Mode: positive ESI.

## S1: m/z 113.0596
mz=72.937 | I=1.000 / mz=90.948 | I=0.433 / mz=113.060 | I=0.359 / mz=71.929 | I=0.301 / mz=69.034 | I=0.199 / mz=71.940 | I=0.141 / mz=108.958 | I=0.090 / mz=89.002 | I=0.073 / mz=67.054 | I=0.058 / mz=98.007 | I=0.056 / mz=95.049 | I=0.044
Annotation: Ion formula C6H9O2+; adduct and structure open. This scan alone may not settle the call. Some main peaks are unassigned, so the spectrum may be mixed. RT 0.2 min.

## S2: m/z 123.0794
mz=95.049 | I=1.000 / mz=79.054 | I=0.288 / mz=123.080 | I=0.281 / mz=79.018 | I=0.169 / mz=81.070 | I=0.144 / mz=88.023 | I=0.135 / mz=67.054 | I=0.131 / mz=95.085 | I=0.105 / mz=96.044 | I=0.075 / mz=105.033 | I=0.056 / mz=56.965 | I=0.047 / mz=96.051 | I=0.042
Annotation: Precursor loses CO to 95.085, C2H4 to 95.049, C2H2O to 81.070. Fragments with one fitting formula: 95.085 C7H11+, 95.049 C6H7O+, 81.070 C6H9+, 79.054 C6H7+, 79.018 C5H3O+, 67.054 C5H7+. No confident formula. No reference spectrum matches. RT 0.2 min.

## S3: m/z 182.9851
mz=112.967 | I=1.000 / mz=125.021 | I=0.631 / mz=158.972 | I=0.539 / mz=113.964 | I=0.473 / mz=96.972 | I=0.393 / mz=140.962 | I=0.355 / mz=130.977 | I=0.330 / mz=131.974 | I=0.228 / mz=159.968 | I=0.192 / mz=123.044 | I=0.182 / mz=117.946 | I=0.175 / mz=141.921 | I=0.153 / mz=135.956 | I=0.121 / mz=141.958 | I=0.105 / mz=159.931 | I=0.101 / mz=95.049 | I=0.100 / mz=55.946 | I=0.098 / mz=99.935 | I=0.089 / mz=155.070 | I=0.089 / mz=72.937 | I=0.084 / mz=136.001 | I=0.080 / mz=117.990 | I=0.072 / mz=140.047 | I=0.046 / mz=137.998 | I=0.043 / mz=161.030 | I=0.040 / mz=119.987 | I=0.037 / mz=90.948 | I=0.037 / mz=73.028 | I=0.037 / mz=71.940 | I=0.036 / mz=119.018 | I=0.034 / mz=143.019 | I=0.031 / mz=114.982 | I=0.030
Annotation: Likely inorganic or metal-containing ion. Confidence 0.80. RT 0.2 min.

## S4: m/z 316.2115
mz=316.211 | I=1.000 | id=C16H30NO5+ (precursor) / mz=216.123 | I=0.697 | id=C10H18NO4+ / mz=176.092 | I=0.199 | id=C7H14NO4+ / mz=159.065 | I=0.138 | id=C7H11O4+ / mz=217.126 | I=0.042 / mz=85.065 | I=0.042 | id=C5H9O+ / mz=123.117 | I=0.035 | id=C9H15+ / mz=84.081 | I=0.031 | id=C5H10N+ / mz=102.091 | I=0.030 | id=C5H12NO+ / mz=115.039 | I=0.030 | id=C5H7O3+ / mz=214.963 | I=0.024
Annotation: [M+H]+ of C16H29NO5; best candidate, uncertain: COC(=O)CCC(=O)OCCN1C(C)(C)CC(O)CC1(C)C. Confidence 0.65. RT 0.3 min.
Chance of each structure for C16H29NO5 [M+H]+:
  COC(=O)CCC(=O)OCCN1C(C)(C)CC(O)CC1(C)C (0.65)
  C=C(CC(=O)OC)OOCCN1C(C)(C)CC(O)CC1(C)C (0.06)
  COC(=O)CCC(=O)OCCN1C(C)(C)CCC(O)C1(C)C (0.03)
  other (0.26)

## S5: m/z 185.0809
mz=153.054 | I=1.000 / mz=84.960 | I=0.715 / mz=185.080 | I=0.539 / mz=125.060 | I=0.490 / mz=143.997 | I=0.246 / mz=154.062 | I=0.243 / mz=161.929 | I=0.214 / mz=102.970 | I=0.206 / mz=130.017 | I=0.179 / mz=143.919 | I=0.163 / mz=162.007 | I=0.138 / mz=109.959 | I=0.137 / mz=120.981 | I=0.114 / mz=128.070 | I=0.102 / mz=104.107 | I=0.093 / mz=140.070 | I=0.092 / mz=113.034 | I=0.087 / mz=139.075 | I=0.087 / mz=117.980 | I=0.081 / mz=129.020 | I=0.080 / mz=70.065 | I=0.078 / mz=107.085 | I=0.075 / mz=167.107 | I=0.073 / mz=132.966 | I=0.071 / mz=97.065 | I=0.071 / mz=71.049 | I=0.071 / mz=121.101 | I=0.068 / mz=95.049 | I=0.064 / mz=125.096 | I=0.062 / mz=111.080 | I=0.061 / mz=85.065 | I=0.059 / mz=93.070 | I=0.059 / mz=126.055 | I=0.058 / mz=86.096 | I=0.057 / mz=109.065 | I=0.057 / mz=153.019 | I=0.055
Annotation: C9H13O4+; most likely C9H12O4 as [M+H]+. No structure assigned. RT 0.3 min.

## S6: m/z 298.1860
mz=253.128 | I=1.000 | id=C10H21O7+ (loss of C2H7N) / mz=166.072 | I=0.867 / mz=103.039 | I=0.489 | id=C4H7O3+ / mz=207.122 | I=0.369 | id=C9H19O5+ (loss of C3H9NO2) / mz=152.057 | I=0.358 / mz=133.086 | I=0.341 / mz=235.117 | I=0.327 | id=C10H19O6+ (loss of C2H9NO) / mz=89.060 | I=0.276 | id=C4H9O2+ / mz=87.044 | I=0.253 | id=C4H7O2+ / mz=131.070 | I=0.175 | id=C6H11O3+ / mz=121.086 | I=0.159 | id=C5H13O3+ / mz=70.065 | I=0.141 / mz=147.065 | I=0.098 | id=C6H11O4+ / mz=116.070 | I=0.086 / mz=107.049 | I=0.081 | id=C7H7O+ / mz=136.062 | I=0.081 / mz=252.086 | I=0.068 / mz=101.060 | I=0.066 | id=C5H9O2+ / mz=81.070 | I=0.059 | id=C6H9+ / mz=95.049 | I=0.057 | id=C6H7O+ / mz=254.133 | I=0.057 / mz=85.028 | I=0.056 | id=C4H5O2+ / mz=151.096 | I=0.055 | id=C6H15O4+ / mz=59.049 | I=0.055 | id=C3H7O+ / mz=182.092 | I=0.055 / mz=114.055 | I=0.053 / mz=280.155 | I=0.053 / mz=95.086 | I=0.053 | id=C7H11+ / mz=132.102 | I=0.052 / mz=112.075 | I=0.052 / mz=128.070 | I=0.050 / mz=133.065 | I=0.050 | id=C9H9O+ / mz=224.091 | I=0.049 / mz=71.049 | I=0.036 / mz=139.050 | I=0.031 / mz=86.096 | I=0.031
Annotation: C12H28NO7+; most likely C12H24O7 as [M+NH4]+. No structure assigned. This scan alone may not settle the call. Confidence 0.89. RT 0.4 min.
Chance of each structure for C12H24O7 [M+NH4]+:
  CCOC(=O)COCCOCCOCCOCCO (0.43)
  other (0.57)

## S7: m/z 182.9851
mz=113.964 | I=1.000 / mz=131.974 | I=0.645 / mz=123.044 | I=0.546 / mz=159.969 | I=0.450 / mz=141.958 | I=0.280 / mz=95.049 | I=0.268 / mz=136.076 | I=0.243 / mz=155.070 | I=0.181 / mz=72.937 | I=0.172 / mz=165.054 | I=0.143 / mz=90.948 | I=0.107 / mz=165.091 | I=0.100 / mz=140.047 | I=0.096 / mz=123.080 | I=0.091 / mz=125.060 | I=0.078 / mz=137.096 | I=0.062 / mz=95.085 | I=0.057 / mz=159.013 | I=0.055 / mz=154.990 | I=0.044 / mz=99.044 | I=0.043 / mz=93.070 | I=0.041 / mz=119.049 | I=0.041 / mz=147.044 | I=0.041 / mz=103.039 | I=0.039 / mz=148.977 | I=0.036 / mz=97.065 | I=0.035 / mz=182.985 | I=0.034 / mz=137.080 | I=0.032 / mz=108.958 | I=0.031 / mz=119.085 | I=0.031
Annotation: Likely iron adduct ion: FeC5H7N2O2+. Confidence 0.88. RT 0.4 min.

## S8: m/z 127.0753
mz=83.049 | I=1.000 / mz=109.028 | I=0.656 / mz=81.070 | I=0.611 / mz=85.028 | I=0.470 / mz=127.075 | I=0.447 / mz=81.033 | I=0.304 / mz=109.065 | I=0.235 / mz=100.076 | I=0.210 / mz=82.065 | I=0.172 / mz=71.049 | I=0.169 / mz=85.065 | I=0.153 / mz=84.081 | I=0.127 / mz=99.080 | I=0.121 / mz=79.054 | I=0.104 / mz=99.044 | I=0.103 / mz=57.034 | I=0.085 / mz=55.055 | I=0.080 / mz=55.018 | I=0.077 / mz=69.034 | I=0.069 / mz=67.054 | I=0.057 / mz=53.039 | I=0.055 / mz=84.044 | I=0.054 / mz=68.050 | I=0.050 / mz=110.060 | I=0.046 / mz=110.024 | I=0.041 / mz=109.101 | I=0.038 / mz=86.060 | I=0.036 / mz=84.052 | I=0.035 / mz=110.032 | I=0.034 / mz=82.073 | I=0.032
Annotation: Precursor loses H2O to 109.065, C3H6 to 85.028, CH2O2 to 81.070, C2H6O to 81.033. Fragments with one fitting formula: 109.065 C7H9O+, 99.080 C6H11O+, 99.044 C5H7O2+, 85.065 C5H9O+, 85.028 C4H5O2+, 84.044 C4H6NO+, 83.049 C5H7O+, 82.065 C5H8N+, 81.070 C6H9+, 81.033 C5H5O+, 79.054 C6H7+, 71.049 C4H7O+, 69.034 C4H5O+, 67.054 C5H7+, 57.034 C3H5O+, 55.055 C4H7+, 55.018 C3H3O+, 53.039 C4H5+. No confident formula. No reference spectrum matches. RT 0.4 min.

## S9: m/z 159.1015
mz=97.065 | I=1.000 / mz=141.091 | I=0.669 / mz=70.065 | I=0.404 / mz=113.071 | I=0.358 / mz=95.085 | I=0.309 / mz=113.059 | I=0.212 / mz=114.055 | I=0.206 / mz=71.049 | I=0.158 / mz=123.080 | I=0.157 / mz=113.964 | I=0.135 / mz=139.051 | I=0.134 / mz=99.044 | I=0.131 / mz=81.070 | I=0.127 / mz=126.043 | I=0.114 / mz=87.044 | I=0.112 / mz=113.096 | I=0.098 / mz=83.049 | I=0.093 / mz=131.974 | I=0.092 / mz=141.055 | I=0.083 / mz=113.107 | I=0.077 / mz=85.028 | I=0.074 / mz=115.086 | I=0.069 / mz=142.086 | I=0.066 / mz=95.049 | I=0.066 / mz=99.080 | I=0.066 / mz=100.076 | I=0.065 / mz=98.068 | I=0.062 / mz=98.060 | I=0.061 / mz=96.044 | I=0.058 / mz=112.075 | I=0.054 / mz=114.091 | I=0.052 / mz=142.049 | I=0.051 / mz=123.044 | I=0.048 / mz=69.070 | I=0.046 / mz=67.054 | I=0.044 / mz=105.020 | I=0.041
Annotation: Precursor loses H2O to 141.091, 2 H2O to 123.080, C2H6O to 113.059, CH2O2 + H2O to 95.085. Fragments with one fitting formula: 141.091 C8H13O2+, 115.086 C5H11N2O+, 114.091 C6H12NO+, 114.055 C5H8NO2+, 113.107 C6H13N2+, 113.096 C7H13O+, 113.071 C5H9N2O+, 113.059 C6H9O2+, 112.075 C6H10NO+, 100.076 C5H10NO+, 99.080 C6H11O+, 99.044 C5H7O2+, 98.060 C5H8NO+, 97.065 C6H9O+, 95.085 C7H11+, 87.044 C4H7O2+, 85.028 C4H5O2+, 83.049 C5H7O+, 81.070 C6H9+, 71.049 C4H7O+. No confident formula. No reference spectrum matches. RT 0.5 min.

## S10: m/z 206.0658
mz=142.050 | I=1.000 | id=C6H8NO3+ (loss of CH2O2 + H2O) / mz=160.060 | I=0.527 | id=C6H10NO4+ (loss of CH2O2) / mz=76.076 | I=0.489 | id=C3H10NO+ / mz=114.055 | I=0.378 | id=C5H8NO2+ (loss of C2H4O4) / mz=120.081 | I=0.299 / mz=188.128 | I=0.189 / mz=102.055 | I=0.134 | id=C4H8NO2+ / mz=206.065 | I=0.108 | id=C7H12NO6+ (precursor) / mz=166.086 | I=0.100 / mz=171.065 | I=0.088 / mz=170.117 | I=0.086 / mz=84.044 | I=0.083 | id=C4H6NO+ / mz=178.050 | I=0.079 / mz=85.028 | I=0.070 | id=C4H5O2+ / mz=95.049 | I=0.066 | id=C6H7O+ / mz=58.065 | I=0.062 | id=C3H8N+ / mz=149.096 | I=0.061 / mz=147.044 | I=0.061 / mz=99.044 | I=0.058 | id=C5H7O2+ / mz=161.059 | I=0.054 / mz=170.044 | I=0.054 | id=C7H8NO4+ (loss of 2 H2O) / mz=96.044 | I=0.054 | id=C5H6NO+ / mz=87.044 | I=0.050 | id=C4H7O2+ / mz=143.053 | I=0.047 / mz=113.059 | I=0.044 | id=C6H9O2+ (loss of CH3NO4) / mz=125.059 | I=0.042 / mz=74.024 | I=0.040 | id=C2H4NO2+ / mz=153.091 | I=0.040 / mz=86.060 | I=0.040 / mz=147.080 | I=0.035 / mz=188.055 | I=0.034 / mz=103.075 | I=0.034 / mz=81.070 | I=0.033 / mz=161.096 | I=0.033 / mz=85.065 | I=0.032 / mz=91.054 | I=0.031
Annotation: [M+H]+ of C7H11NO6; best candidate, uncertain: 2-(carboxymethylamino)pentanedioic acid, O=C(O)CCC(NCC(=O)O)C(=O)O. Likely class: Carboxylic acids and derivatives. Confidence 0.51. RT 0.5 min.
Chance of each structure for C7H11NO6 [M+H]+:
  2-(carboxymethylamino)pentanedioic acid, O=C(O)CCC(NCC(=O)O)C(=O)O (0.51)
  other (0.49)

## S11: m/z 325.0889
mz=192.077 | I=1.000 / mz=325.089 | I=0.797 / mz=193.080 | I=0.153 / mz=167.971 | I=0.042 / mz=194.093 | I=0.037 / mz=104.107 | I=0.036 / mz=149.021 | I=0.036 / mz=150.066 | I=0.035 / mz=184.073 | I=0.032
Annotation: Ion formula C13H18NaO8+; adduct and structure open. This ion alone may not settle the call. RT 0.5 min.

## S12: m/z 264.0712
mz=218.066 | I=1.000 | id=C8H12NO6+ (loss of CH2O2) / mz=134.045 | I=0.346 | id=C4H8NO4+ / mz=88.039 | I=0.255 | id=C3H6NO2+ / mz=85.028 | I=0.165 | id=C4H5O2+ / mz=142.050 | I=0.147 | id=C6H8NO3+ / mz=172.060 | I=0.143 | id=C7H10NO4+ (loss of C2H4O4) / mz=160.060 | I=0.114 | id=C6H10NO4+ / mz=264.071 | I=0.078 | id=C9H14NO8+ (precursor) / mz=200.055 | I=0.049 | id=C8H10NO5+ (loss of CH2O2 + H2O) / mz=219.069 | I=0.044
Annotation: [M+H]+ of C9H13NO8; best candidate, uncertain: 2-[bis(carboxymethyl)amino]pentanedioic acid, O=C(O)CCC(C(=O)O)N(CC(=O)O)CC(=O)O. Likely class: Carboxylic acids and derivatives. Confidence 0.53. RT 0.5 min.
Chance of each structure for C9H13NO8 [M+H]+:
  2-[bis(carboxymethyl)amino]pentanedioic acid, O=C(O)CCC(C(=O)O)N(CC(=O)O)CC(=O)O (0.53)
  2-[bis(formyloxymethyl)amino]pentanedioic acid, O=COCN(COC=O)C(CCC(=O)O)C(=O)O (0.05)
  other (0.42)

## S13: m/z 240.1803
mz=89.060 | I=1.000 | id=C4H9O2+ / mz=195.123 | I=0.704 | id=C8H19O5+ (loss of C2H7N) / mz=133.086 | I=0.455 / mz=90.063 | I=0.081 / mz=177.112 | I=0.065 | id=C8H17O4+ (loss of C2H9NO) / mz=134.089 | I=0.052 / mz=107.070 | I=0.051 | id=C4H11O3+ from *OCCOCCO / mz=151.096 | I=0.049 | id=C6H15O4+ from *OCCOCCOCCO / mz=196.126 | I=0.033
Annotation: [M+NH4]+ of C10H22O5, probably 3,6,9,12-Tetraoxatetradecan-1-ol, CCOCCOCCOCCOCCO. Likely class: Organooxygen compounds. Confidence 0.76. RT 0.6 min.
Chance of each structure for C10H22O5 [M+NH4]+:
  3,6,9,12-Tetraoxatetradecan-1-ol, CCOCCOCCOCCOCCO (0.76)
  other (0.24)

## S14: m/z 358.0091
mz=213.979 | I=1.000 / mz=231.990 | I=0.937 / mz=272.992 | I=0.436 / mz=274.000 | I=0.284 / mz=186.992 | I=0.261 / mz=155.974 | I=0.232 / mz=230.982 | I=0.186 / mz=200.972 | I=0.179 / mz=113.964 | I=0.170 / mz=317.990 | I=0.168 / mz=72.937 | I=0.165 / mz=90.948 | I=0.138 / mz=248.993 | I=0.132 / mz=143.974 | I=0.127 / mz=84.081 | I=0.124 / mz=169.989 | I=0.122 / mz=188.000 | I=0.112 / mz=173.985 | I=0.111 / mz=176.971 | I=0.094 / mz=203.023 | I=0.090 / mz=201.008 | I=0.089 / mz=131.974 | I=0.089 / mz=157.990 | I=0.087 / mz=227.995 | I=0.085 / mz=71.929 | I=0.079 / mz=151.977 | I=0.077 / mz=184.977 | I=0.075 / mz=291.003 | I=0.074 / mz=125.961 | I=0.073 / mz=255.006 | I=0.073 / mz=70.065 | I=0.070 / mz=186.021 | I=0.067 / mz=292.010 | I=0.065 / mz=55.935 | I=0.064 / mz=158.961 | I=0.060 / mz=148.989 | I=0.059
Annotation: Likely iron adduct ion: FeC11H14N2O8+. Confidence 0.85. RT 0.6 min.

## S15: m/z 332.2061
mz=149.060 | I=1.000 | id=C9H9O2+ / mz=86.096 | I=0.102 / mz=70.065 | I=0.079 / mz=116.071 | I=0.077 / mz=105.033 | I=0.067 | id=C7H5O+ / mz=301.136 | I=0.059 / mz=167.070 | I=0.049 | id=C9H11O3+ / mz=137.060 | I=0.048 | id=C8H9O2+ / mz=150.063 | I=0.044 / mz=136.062 | I=0.037 / mz=296.160 | I=0.037 / mz=72.081 | I=0.034
Annotation: C16H30NO6+; most likely C16H26O6 as [M+NH4]+. No structure assigned. This scan alone may not settle the call. Confidence 0.70. RT 0.6 min.

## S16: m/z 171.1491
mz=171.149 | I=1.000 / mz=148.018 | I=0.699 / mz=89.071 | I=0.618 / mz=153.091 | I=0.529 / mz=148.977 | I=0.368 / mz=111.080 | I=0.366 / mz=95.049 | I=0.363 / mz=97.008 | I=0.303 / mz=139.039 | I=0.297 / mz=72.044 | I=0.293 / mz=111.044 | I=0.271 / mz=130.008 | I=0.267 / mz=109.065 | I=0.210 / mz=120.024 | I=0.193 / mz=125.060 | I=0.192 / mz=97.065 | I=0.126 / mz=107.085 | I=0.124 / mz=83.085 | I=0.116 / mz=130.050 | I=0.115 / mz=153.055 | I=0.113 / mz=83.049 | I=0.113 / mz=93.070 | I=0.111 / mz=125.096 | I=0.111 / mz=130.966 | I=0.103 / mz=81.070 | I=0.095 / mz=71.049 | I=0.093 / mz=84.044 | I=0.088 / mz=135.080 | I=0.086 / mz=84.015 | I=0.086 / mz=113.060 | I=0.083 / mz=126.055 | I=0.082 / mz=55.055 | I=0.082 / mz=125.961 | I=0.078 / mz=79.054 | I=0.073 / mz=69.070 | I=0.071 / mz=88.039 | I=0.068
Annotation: Ion formula C9H19N2O+; adduct and structure open. This scan alone may not settle the call. Some main peaks are unassigned, so the spectrum may be mixed. RT 0.6 min.

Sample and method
Source given for the study: built environment
MS platform: Q Exactive
Study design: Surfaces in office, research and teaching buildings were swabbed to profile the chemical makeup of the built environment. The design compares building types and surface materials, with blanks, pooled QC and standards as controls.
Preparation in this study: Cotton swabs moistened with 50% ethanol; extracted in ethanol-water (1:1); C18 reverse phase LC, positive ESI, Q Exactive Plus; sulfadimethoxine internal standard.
Run details: material: metal surface swab; setting: office building; method: C18 positive ESI Q Exactive Plus; surface location: water_fountain; extract: 50% ethanol
Dataset: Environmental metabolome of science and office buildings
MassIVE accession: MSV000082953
